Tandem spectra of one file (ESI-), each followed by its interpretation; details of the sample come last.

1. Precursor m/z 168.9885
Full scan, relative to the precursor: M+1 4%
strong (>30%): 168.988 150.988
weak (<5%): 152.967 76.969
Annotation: Reads as inorganic or metal-containing ion. This scan alone may not settle the call. Elutes at 1.5 min. CE 30.

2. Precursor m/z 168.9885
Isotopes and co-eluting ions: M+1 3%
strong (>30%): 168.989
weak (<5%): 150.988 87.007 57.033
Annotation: Reads as inorganic or metal-containing ion. This scan alone may not settle the call. Elutes at 1.8 min. CE 30.

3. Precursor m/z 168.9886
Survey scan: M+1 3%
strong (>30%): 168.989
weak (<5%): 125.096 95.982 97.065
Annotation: Reads as inorganic or metal-containing ion. This scan alone may not settle the call. Elutes at 3.0 min. CE 30.

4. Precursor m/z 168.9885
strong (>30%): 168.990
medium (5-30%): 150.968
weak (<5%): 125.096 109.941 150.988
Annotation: Reads as inorganic or metal-containing ion. This scan alone may not settle the call. Elutes at 6.0 min. CE 30.

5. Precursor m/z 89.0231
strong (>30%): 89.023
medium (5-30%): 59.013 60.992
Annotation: Ion C3H5O3-, likely [M-H]- of C3H6O3; structure open. Elutes at 6.5 min. CE 30.
Candidates for C3H6O3 [M-H]-, with the chance of each: 3-hydroxypropionic acid, O=C(O)CCO: 0.25; Dihydroxyacetone, O=C(CO)CO: 0.14; oxetane-2,2-diol, OC1(O)CCO1: 0.03; none of these: 0.58
Peak formulas, by exact mass: 59.013 = C2H3O2- loss of CH2O; 60.992 = CHO3- loss of C2H4; 89.023 = C3H5O3- (precursor)

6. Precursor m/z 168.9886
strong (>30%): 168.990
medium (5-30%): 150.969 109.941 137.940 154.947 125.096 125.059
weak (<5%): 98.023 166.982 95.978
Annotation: Reads as inorganic or metal-containing ion. Elutes at 7.5 min. CE 30.

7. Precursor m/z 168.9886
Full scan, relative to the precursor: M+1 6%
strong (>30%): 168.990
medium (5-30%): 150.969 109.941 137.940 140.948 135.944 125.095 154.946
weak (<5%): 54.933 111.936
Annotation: Reads as inorganic or metal-containing ion. Elutes at 7.9 min. CE 30.

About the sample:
Source: Homo sapiens
Instrument: Thermo Q Exactive Plus Orbitrap
Preparation in this study: Cells quenched on dry ice with acidified ACN/MeOH/water plus 15N5-ADP; HILIC amide column, Q Exactive Plus, negative mode, full MS 60-900 m/z with data-dependent MS2.
Method: HILIC amide, negative mode, 1,2-13C-glucose labelling
Genotype: doxycycline-inducible NRF2 knockdown (shNRF2)
Material: cell culture medium
Strain: A549
Time: end of labelling (14.5 h)
Dataset: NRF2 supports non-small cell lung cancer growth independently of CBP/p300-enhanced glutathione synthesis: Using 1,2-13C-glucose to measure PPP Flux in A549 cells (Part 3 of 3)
